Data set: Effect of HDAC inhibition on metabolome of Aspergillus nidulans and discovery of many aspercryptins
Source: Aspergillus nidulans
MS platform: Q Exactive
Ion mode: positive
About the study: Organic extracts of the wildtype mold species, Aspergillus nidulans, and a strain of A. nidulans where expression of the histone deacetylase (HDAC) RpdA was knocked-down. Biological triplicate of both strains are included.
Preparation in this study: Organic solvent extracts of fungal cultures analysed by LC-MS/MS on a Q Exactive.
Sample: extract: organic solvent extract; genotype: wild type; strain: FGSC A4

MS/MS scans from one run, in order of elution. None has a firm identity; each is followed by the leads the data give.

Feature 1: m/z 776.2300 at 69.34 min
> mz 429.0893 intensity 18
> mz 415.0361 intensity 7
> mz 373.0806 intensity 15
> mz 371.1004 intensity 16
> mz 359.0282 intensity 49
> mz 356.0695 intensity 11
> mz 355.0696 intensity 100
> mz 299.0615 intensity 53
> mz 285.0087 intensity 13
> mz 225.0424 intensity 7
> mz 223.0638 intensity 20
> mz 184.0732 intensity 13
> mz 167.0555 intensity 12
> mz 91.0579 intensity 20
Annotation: Reads as siloxane background ion. (p = 0.95)

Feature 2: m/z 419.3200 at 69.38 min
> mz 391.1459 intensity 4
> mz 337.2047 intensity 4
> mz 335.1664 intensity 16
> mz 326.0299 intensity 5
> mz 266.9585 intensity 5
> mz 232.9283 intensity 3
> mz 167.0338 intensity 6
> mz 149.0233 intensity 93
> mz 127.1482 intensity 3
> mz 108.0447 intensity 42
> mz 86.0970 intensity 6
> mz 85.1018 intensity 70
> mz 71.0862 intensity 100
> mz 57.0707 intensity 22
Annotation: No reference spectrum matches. No formula scored well. Fragments with one fitting formula: 108.0447 C6H6NO+, 85.1018 C6H13+, 71.0862 C5H11+.

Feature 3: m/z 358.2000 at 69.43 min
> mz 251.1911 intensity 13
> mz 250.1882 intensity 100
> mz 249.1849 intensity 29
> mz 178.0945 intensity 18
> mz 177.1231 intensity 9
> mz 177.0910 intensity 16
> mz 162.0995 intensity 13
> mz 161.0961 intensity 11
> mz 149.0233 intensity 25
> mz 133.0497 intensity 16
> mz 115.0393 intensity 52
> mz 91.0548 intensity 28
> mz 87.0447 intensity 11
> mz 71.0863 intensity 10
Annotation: Likely formula C21H24O4 ([M+NH4]+, ion C21H28NO4+). (p = 0.83)

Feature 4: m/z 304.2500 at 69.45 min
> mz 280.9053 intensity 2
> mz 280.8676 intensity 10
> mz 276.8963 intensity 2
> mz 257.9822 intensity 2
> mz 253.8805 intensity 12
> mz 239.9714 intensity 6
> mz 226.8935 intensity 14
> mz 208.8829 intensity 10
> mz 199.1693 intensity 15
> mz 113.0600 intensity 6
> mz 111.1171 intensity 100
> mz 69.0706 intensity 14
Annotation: Peaks explained: 199.1693 C12H23O2+, 113.0600 C6H9O2+, 111.1171 C8H15+, 69.0706 C5H9+. Tentatively 2,2,4-Trimethyl-1,3-pentadienol diisobutyrate, CC(C)C(=O)OCC(C)(C)C(OC(=O)C(C)C)C(C)C or a related isomer (C16H30O4, [M+NH4]+). Class: Carboxylic acids and derivatives. (p = 0.60).
Candidates for C16H30O4 [M+NH4]+, with the chance of each: 2,2,4-Trimethyl-1,3-pentadienol diisobutyrate, CC(C)C(=O)OCC(C)(C)C(OC(=O)C(C)C)C(C)C: 35% | (3-butanoyloxy-2,2,4-trimethylpentyl) butanoate, CCCC(=O)OCC(C)(C)C(OC(=O)CCC)C(C)C: 10% | 2,4,4-trimethylpentane-1,3-diyl bis(2-methylpropanoate), CC(C)C(=O)OCC(C)C(OC(=O)C(C)C)C(C)(C)C: 5% | other: 50%

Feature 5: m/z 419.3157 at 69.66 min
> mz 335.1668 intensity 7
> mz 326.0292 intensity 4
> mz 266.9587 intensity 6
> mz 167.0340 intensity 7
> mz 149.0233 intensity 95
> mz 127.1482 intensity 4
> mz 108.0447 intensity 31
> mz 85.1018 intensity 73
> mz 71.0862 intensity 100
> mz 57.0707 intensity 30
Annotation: Likely formula C26H42O4 ([M+H]+, ion C26H43O4+). (p = 0.96).
Candidates for C26H42O4 [M+H]+, with the chance of each: Diisononyl phthalate, CC(C)CCCCCCOC(=O)c1ccccc1C(=O)OCCCCCCC(C)C: 30% | Bis(3,5,5-trimethylhexyl) phthalate, CC(CCOC(=O)c1ccccc1C(=O)OCCC(C)CC(C)(C)C)CC(C)(C)C: 5% | bis(2,4-dimethylheptyl) benzene-1,2-dicarboxylate, CCCC(C)CC(C)COC(=O)c1ccccc1C(=O)OCC(C)CC(C)CCC: 3% | other: 62%

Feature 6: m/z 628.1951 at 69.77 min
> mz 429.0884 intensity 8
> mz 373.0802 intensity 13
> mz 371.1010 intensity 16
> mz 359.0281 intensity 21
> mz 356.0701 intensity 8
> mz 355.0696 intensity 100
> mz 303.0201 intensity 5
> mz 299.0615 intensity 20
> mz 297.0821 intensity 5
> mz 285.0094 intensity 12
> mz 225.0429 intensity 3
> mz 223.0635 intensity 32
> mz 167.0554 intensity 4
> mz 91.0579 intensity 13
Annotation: Reads as siloxane background ion. (p = 0.95)

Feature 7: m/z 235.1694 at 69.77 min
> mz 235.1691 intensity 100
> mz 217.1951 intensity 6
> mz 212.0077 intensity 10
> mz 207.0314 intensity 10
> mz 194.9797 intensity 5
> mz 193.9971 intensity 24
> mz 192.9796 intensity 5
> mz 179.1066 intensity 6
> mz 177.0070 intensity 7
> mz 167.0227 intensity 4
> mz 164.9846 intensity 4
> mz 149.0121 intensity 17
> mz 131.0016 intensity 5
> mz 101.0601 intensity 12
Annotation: Best ion formula, uncertain: C15H23O2+. The call may need more than this one scan.

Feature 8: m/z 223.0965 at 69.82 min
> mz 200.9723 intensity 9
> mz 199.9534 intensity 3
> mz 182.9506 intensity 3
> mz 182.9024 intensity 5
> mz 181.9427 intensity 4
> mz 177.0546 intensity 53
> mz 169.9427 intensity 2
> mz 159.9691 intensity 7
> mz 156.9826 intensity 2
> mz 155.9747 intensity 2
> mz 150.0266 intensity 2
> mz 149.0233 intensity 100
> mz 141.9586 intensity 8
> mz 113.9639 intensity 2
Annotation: [M+H]+ of C12H14O4; probably Diethyl phthalate, CCOC(=O)c1ccccc1C(=O)OCC or a near isomer. (p = 0.77).
Candidates for C12H14O4 [M+H]+, with the chance of each: Diethyl phthalate, CCOC(=O)c1ccccc1C(=O)OCC: 45% | other: 55%

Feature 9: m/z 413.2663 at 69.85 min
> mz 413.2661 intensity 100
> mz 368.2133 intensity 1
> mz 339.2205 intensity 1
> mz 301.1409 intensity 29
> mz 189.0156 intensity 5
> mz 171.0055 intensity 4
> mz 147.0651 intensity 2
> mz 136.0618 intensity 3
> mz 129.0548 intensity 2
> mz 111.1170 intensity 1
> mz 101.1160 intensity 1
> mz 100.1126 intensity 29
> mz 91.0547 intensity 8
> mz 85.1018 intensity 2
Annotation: Tentatively Diisooctyl phthalate, CC(C)CCCCCOC(=O)c1ccccc1C(=O)OCCCCCC(C)C or a related isomer (C24H38O4, [M+Na]+). Class: Benzene and substituted derivatives. (p = 0.55).
Candidates for C24H38O4 [M+Na]+, with the chance of each: Dioctyl Phthalate, CCCCCCCCOC(=O)c1ccccc1C(=O)OCCCCCCCC: 24% | Diisooctyl phthalate, CC(C)CCCCCOC(=O)c1ccccc1C(=O)OCCCCCC(C)C: 14% | CCCCCCC(C)OC(=O)c1ccccc1C(=O)OC(C)CCCCCC: 9% | other: 53%

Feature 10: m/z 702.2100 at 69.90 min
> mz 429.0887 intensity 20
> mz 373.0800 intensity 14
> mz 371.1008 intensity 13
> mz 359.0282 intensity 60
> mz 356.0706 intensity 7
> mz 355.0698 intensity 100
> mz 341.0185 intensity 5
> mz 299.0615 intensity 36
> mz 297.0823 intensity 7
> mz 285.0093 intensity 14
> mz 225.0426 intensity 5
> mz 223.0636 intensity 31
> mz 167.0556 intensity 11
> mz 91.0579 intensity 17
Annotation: Reads as siloxane background ion. (p = 0.95)

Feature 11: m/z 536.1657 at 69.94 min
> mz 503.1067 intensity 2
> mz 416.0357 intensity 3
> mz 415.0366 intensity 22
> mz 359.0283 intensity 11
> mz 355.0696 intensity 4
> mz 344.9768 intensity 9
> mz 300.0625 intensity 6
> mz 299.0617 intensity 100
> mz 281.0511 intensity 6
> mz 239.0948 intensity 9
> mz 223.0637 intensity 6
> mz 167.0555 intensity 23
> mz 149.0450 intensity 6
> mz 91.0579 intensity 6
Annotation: Reads as siloxane background ion. (p = 0.95)
